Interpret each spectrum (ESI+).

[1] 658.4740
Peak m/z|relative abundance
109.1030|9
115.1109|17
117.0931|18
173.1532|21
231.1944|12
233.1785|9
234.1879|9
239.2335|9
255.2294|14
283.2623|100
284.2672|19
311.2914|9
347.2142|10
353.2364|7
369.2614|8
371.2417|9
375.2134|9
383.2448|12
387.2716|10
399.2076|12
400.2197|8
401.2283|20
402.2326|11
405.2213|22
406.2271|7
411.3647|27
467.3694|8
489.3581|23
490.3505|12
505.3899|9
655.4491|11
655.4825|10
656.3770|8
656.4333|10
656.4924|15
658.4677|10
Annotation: Best ion formula, uncertain: C32H68NO12+. This spectrum alone may not be enough to confirm it. Observed at 530 s.

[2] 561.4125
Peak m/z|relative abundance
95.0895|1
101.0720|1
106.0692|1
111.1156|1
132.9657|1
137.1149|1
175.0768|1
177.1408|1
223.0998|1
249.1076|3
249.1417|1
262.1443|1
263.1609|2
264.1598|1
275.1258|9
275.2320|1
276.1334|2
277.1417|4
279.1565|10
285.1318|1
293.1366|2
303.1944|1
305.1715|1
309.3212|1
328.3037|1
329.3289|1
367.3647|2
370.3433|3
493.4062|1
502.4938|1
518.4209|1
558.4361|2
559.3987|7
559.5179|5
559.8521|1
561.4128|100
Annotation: Best ion formula, uncertain: C32H58NaO6+. This ion alone may not settle the call. Confidence 0.68. Observed at 533 s.
Peaks:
  561.4128 precursor
  305.1715 C16H26NaO4+
  279.1565 C14H24NaO4+
  277.1417 C14H22NaO4+
  276.1334 C14H21NaO4+•
  275.1258 C14H20NaO4+
  263.1609 C14H24NaO3+

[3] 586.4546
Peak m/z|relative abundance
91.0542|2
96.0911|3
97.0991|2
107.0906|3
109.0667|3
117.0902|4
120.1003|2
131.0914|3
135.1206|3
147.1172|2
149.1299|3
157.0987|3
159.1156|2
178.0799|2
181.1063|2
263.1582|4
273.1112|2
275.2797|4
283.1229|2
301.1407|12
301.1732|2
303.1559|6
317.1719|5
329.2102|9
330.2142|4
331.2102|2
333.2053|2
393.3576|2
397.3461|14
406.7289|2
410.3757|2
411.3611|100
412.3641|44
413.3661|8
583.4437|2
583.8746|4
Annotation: Best ion formula, uncertain: C37H61O5+. The selected precursor is its M+1 isotope peak. Confidence 0.68. Observed at 534 s.

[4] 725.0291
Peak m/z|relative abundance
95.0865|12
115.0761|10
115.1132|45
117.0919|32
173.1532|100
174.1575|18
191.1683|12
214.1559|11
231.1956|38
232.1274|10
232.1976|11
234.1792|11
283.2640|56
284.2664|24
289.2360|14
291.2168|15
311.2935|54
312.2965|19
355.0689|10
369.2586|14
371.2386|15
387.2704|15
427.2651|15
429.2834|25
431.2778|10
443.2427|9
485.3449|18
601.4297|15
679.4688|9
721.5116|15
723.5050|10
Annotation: Fragments with one fitting formula: 117.0919 C6H13O2+, 115.0761 C6H11O2+, 95.0865 C7H11+. Observed at 547 s.

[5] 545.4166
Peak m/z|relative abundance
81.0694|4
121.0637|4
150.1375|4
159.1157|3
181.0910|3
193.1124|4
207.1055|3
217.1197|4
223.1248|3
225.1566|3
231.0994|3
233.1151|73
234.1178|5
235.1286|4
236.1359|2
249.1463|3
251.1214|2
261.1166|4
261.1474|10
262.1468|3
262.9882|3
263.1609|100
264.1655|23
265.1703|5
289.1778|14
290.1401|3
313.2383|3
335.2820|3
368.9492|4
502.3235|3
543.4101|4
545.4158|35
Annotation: Best ion formula, uncertain: C34H57O5+. A better scan would help confirm this. Observed at 548 s.

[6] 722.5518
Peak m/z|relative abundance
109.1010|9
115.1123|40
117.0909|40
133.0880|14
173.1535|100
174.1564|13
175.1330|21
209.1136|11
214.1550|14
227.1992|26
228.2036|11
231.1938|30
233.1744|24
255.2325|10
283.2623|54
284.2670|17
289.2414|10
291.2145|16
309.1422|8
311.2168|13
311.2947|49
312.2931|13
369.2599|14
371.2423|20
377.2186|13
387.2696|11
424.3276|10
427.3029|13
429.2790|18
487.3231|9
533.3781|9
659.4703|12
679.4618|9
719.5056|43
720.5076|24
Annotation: Fragments with one fitting formula: 115.1123 C7H15O+, 109.1010 C8H13+. Observed at 548 s.

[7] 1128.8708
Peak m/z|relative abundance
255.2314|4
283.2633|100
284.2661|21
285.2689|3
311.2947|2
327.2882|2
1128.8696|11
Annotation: Best ion formula, uncertain: C60H122NO17+. Confidence 0.50. Observed at 549 s.
Structure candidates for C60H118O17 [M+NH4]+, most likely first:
  CCCCCCCCCCCCCCCC(=O)OCCOCCOCCOCCOCCOCCOCCOCCOCCOCCOCCOCCOCCOCCOC(=O)CCCCCCCCCCCCCCC (in silico) 14%
  not listed 86%

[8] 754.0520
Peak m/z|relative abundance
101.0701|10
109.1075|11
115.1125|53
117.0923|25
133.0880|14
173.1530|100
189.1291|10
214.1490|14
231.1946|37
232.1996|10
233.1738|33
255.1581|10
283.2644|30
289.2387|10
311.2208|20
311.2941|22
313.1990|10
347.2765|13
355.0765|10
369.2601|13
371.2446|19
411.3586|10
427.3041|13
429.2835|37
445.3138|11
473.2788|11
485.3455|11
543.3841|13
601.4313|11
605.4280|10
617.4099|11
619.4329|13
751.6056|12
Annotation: Fragments with one fitting formula: 115.1125 C7H15O+, 101.0701 C4H9N2O+. Observed at 557 s.

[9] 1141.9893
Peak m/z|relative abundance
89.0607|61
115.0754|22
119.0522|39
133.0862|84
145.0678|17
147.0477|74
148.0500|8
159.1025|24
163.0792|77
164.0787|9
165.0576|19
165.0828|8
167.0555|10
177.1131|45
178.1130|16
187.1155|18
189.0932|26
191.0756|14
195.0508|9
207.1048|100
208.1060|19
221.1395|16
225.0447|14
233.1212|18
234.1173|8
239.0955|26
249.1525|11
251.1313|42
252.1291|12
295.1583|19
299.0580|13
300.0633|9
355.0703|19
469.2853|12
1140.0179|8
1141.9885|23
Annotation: Fragments with one fitting formula: 159.1025 C8H15O3+, 89.0607 C4H9O2+. Observed at 572 s.

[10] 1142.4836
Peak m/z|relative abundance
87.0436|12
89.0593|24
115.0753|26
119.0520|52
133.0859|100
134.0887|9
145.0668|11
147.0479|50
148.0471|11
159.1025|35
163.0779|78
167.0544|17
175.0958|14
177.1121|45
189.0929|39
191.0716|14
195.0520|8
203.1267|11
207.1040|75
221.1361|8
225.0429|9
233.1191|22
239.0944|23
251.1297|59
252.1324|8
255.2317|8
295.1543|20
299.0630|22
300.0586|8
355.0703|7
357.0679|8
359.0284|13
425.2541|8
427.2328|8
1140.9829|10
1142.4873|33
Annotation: Fragments with one fitting formula: 159.1025 C8H15O3+, 89.0593 C4H9O2+, 87.0436 C4H7O2+. Observed at 585 s.

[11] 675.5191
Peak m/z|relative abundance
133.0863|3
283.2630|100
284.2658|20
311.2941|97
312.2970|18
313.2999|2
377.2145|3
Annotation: Formula candidates: C41H71O7+, score 0.67. Top candidate: [M+H]+ of C41H70O7. Observed at 586 s.

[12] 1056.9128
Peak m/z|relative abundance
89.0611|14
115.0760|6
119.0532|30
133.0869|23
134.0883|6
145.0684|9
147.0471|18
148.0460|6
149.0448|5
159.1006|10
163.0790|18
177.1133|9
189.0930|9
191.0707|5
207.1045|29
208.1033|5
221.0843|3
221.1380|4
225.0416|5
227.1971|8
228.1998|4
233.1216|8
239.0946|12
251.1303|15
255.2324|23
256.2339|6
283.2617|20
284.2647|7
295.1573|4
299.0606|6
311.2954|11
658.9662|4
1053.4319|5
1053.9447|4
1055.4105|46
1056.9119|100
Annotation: Fragments with one fitting formula: 115.0760 C6H11O2+. Observed at 592 s.

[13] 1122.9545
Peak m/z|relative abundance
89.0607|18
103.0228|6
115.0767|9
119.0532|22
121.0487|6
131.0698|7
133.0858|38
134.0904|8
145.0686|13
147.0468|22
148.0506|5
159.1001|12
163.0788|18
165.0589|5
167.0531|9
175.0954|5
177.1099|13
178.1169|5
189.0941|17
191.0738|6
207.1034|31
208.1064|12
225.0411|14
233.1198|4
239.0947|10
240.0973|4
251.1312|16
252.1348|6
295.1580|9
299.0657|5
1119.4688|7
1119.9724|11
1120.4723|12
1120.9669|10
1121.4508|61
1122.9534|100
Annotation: Fragments with one fitting formula: 89.0607 C4H9O2+. Observed at 593 s.

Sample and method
Organism or sample type: Homo sapiens
Mass spectrometer: maXis
Extract: methanol 100%
Method: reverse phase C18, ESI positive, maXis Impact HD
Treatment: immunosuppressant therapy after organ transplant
Time: clinic visit
Side: Left
Material: face skin swab
Clinical group: transplant recipients, chronic illness
Dataset: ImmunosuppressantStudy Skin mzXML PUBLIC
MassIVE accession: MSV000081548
